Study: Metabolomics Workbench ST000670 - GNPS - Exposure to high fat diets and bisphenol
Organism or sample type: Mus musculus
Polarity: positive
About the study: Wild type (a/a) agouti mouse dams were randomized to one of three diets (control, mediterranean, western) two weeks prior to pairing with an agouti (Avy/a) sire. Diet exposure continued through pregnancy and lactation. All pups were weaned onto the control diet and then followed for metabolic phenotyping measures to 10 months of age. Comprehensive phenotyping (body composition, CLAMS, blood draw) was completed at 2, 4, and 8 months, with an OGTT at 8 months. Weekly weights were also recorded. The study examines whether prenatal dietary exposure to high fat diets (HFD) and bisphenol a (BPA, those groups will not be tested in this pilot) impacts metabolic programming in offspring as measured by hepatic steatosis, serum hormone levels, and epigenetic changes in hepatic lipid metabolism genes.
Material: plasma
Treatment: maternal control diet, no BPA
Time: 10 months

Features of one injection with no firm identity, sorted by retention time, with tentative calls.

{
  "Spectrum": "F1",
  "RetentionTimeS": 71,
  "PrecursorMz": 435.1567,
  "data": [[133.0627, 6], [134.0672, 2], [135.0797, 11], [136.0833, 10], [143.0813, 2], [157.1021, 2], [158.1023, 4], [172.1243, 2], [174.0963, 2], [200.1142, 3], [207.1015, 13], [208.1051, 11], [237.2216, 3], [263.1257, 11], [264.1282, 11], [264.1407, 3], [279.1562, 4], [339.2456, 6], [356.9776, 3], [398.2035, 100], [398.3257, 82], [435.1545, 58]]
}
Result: Best ion formula, uncertain: C22H28O7P+. Possibly formed in the source. Some main peaks are unassigned, so the spectrum may be mixed.

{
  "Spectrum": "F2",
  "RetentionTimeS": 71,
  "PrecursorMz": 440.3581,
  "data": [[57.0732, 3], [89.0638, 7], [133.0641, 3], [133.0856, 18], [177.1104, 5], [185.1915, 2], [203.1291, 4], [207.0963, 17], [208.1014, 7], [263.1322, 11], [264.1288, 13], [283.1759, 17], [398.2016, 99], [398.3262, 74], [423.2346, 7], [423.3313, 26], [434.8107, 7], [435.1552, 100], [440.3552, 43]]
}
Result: Best ion formula, uncertain: C22H50NO7+. This scan alone may not settle the call. Some main peaks are unassigned, so the spectrum may be mixed.

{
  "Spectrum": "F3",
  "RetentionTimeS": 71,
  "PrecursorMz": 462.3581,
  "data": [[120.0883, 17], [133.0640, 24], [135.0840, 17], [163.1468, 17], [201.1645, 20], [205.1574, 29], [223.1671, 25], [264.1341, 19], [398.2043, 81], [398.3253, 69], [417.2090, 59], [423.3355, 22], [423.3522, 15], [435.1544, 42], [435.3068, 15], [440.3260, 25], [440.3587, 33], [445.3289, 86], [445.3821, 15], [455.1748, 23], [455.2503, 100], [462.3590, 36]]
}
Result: Best ion formula, uncertain: C28H48NO4+. Some main peaks are unassigned, so the spectrum may be mixed.

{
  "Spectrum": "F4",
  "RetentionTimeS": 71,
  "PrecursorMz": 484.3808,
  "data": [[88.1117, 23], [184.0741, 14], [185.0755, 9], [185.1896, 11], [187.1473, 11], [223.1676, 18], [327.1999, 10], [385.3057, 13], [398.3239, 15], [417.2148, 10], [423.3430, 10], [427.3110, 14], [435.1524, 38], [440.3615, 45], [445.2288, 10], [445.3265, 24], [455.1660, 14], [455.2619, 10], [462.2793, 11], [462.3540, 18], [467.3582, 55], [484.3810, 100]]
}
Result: Low-mass fragments fit 88.1117 C5H14N+.

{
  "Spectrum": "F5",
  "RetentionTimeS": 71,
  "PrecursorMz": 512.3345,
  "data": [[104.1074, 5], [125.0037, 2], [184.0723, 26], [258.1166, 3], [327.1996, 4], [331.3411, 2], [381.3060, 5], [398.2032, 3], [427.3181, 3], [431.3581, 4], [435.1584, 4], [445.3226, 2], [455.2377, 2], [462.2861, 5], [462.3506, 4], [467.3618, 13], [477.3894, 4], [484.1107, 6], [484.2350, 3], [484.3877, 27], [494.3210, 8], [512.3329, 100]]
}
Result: Best ion formula, uncertain: C24H51NO8P+.

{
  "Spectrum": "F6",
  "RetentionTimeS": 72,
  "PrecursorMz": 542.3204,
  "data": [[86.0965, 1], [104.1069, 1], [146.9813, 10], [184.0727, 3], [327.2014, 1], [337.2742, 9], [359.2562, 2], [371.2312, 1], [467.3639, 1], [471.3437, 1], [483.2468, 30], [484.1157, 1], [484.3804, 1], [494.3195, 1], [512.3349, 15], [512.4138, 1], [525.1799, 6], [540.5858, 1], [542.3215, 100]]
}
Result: C26H50NNaO7P+; most likely C26H50NO7P as [M+Na]+. No structure assigned. Likely class: Glycerophospholipids.
Assigned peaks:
m/z 146.9813 C2H5NaO4P+
m/z 337.2742 C21H37O3+
m/z 483.2468 C23H41NaO7P+ (C3H9N lost)
m/z 542.3215 C26H50NNaO7P+ precursor

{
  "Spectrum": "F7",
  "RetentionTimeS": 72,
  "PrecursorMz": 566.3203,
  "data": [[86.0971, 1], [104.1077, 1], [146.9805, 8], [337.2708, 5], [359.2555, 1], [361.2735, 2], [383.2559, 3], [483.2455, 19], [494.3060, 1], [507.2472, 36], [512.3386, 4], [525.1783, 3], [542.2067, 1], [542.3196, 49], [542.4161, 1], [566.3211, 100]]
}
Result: Ion formula C28H50NNaO7P+; adduct and structure open.

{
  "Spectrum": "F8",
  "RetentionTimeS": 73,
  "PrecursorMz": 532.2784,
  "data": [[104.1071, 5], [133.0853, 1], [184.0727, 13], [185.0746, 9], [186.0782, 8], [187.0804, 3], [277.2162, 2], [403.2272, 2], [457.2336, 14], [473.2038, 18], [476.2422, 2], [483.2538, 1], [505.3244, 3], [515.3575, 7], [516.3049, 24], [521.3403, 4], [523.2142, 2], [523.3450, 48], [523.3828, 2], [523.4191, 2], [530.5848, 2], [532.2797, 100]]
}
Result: Mass differences fit C3H9N to 473.2038. Low-mass fragments fit 104.1071 C5H14NO+.

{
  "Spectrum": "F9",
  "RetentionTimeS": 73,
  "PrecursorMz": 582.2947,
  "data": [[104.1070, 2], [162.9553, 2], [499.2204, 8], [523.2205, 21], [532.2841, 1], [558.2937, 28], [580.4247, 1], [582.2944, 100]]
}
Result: Best ion formula, uncertain: C28H50KNO7P+. Likely class: Glycerophospholipids. Another ion of the same compound would help confirm this.
Assigned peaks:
m/z 104.1070 C5H14NO+
m/z 162.9553 C2H5KO4P+
m/z 499.2204 C23H41KO7P+ (C5H9N lost)
m/z 523.2205 C25H41KO7P+ (C3H9N lost)
m/z 582.2944 C28H50KNO7P+ precursor

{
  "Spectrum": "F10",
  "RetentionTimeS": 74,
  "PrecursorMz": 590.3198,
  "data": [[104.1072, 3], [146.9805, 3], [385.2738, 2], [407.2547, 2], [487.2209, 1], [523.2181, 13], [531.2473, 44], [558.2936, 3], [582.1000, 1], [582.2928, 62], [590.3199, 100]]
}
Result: Ion formula C30H50NNaO7P+; adduct and structure open.

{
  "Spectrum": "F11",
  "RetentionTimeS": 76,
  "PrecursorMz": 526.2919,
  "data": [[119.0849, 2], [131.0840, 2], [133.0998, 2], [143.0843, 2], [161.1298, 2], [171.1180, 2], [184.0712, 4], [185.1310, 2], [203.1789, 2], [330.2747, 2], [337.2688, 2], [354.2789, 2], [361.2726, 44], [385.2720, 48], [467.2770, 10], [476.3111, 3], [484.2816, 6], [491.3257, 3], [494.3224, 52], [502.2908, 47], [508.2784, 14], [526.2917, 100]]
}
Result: Best ion formula, uncertain: C27H45NO7P+.

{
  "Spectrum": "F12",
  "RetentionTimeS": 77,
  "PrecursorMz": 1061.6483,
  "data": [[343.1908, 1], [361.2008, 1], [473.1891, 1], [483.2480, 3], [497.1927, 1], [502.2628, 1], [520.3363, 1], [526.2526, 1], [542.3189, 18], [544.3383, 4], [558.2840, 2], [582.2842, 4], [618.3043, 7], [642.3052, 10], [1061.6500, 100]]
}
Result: Best ion formula, uncertain: C52H100N2NaO14P2+. Another ion of the same compound would help confirm this.

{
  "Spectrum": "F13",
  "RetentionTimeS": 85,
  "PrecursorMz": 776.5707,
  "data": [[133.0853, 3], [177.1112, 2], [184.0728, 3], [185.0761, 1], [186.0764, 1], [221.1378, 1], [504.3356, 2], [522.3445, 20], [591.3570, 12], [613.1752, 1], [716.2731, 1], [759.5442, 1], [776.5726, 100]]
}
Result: Best ion formula, uncertain: C38H82NO14+. This scan alone may not settle the call.

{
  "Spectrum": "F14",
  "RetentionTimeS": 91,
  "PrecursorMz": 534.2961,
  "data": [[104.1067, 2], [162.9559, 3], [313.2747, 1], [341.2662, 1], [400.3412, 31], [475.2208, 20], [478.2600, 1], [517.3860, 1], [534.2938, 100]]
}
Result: C24H50KNO7P+; most likely C24H50NO7P as [M+K]+. No structure assigned. Likely class: Glycerophospholipids. This scan alone may not settle the call.
Assigned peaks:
m/z 104.1067 C5H14NO+
m/z 162.9559 C2H5KO4P+
m/z 341.2662 C20H37O4+ (C4H13KNO3P lost)
m/z 400.3412 C23H46NO4+ (CH4KO3P lost)
m/z 475.2208 C21H41KO7P+ (C3H9N lost)
m/z 534.2938 C24H50KNO7P+ precursor

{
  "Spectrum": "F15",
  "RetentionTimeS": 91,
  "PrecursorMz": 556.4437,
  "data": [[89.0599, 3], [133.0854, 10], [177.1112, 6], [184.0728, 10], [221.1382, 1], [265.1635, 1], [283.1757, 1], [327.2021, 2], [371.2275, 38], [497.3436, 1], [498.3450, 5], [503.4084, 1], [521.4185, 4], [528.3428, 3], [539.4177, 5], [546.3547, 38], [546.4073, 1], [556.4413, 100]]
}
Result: Ion formula C28H62NO9+; adduct and structure open. Likely class: Organooxygen compounds.
Assigned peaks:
m/z 89.0599 C4H9O2+
m/z 133.0854 C6H13O3+
m/z 177.1112 C8H17O4+
m/z 184.0728 C9H12O4+•
m/z 327.2021 C14H31O8+
m/z 371.2275 C16H35O9+ (C12H27N lost)
m/z 539.4177 C28H59O9+ (NH3 lost)
m/z 556.4413 C28H62NO9+ precursor

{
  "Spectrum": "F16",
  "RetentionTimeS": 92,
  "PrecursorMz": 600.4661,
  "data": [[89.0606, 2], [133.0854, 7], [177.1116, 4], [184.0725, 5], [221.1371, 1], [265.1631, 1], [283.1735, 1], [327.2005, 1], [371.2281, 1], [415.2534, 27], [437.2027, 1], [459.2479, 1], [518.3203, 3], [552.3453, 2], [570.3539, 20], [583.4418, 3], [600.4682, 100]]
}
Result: Tentatively Polidocanol, CCCCCCCCCCCCOCCOCCOCCOCCOCCOCCOCCOCCOCCO or a related isomer (C30H62O10, [M+NH4]+). Likely class: Organooxygen compounds.
Possible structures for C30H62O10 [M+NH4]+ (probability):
Polidocanol, CCCCCCCCCCCCOCCOCCOCCOCCOCCOCCOCCOCCOCCO, p=0.62
CCCCCCCCCCC(C)OCCOCCOCCOCCOCCOCCOCCOCCOCCO (in silico), p=0.03
other, p=0.35
Assigned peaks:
m/z 89.0606 C4H9O2+
m/z 133.0854 C6H13O3+
m/z 177.1116 C8H17O4+
m/z 184.0725 C9H12O4+•
m/z 221.1371 C10H21O5+
m/z 327.2005 C14H31O8+
m/z 371.2281 C16H35O9+
m/z 415.2534 C18H39O10+ (C12H27N lost)
m/z 583.4418 C30H63O10+ (NH3 lost)
m/z 600.4682 C30H66NO10+ precursor

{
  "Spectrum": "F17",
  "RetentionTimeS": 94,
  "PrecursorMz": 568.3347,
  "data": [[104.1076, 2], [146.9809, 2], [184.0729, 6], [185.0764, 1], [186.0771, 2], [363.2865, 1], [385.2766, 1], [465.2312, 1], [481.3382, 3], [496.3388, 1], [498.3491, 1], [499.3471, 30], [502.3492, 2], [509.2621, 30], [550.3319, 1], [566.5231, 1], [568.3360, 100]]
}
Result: Best ion formula, uncertain: C28H52NNaO7P+. Likely class: Glycerophospholipids. This scan alone may not settle the call.
Assigned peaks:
m/z 104.1076 C5H14NO+
m/z 146.9809 C2H5NaO4P+
m/z 363.2865 C21H40NaO3+
m/z 509.2621 C25H43NaO7P+ (C3H9N lost)
m/z 568.3360 C28H52NNaO7P+ precursor

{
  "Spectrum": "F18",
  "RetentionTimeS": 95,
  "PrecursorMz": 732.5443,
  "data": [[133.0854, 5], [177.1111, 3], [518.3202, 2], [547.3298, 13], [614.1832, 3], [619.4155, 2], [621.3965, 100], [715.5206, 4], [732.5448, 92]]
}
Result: Best ion formula, uncertain: C36H78NO13+. This scan alone may not settle the call.

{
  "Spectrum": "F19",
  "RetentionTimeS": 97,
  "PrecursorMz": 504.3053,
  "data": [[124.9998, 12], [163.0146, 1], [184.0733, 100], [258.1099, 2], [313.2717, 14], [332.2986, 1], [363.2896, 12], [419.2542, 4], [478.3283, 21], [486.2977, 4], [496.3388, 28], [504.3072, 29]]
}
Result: Best ion formula, uncertain: C25H47NO7P+. This scan alone may not settle the call.
Assigned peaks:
m/z 124.9998 C2H6O4P+
m/z 184.0733 C5H15NO4P+
m/z 313.2717 C19H37O3+ (C6H10NO4P lost)
m/z 363.2896 C23H39O3+ (C2H8NO4P lost)
m/z 419.2542 C21H40O6P+ (C4H7NO lost)
m/z 504.3072 C25H47NO7P+ precursor

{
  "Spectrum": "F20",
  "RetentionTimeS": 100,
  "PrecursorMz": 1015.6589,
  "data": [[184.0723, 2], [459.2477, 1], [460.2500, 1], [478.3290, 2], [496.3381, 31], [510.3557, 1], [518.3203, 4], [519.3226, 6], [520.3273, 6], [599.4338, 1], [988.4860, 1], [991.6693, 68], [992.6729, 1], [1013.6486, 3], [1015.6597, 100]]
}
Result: Best ion formula, uncertain: C48H100N2NaO14P2+. The selected precursor is its M+2 isotope peak.

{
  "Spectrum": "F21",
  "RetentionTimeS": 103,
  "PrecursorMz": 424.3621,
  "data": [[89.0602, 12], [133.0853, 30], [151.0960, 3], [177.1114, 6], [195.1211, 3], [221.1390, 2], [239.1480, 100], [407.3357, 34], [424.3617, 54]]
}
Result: [M+NH4]+ of C22H46O6; probably Laureth-5, CCCCCCCCCCCCOCCOCCOCCOCCOCCO or a near isomer. Likely class: Organooxygen compounds.
Possible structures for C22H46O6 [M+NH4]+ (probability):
Laureth-5, CCCCCCCCCCCCOCCOCCOCCOCCOCCO, p=0.78
CCCCCCCCCCC(C)OCCOCCOCCOCCOCCO, p=0.04
other, p=0.18
Assigned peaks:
m/z 239.1480 C10H23O6+ (C12H27N lost)
m/z 407.3357 C22H47O6+ (NH3 lost)
m/z 424.3617 C22H50NO6+ precursor

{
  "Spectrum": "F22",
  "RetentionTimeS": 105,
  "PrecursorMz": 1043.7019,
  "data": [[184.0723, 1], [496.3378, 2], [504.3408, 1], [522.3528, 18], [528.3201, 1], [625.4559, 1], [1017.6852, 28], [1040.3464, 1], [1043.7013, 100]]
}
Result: Tentatively the lipid LPC 18:1 (C26H52NO7P, [2M+H]+). Another ion of the same compound would help confirm this.
Assigned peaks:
m/z 496.3378 C24H51NO7P+
m/z 1017.6852 C50H103N2O14P2+ (C2H2 lost)
m/z 1043.7013 C52H105N2O14P2+ precursor
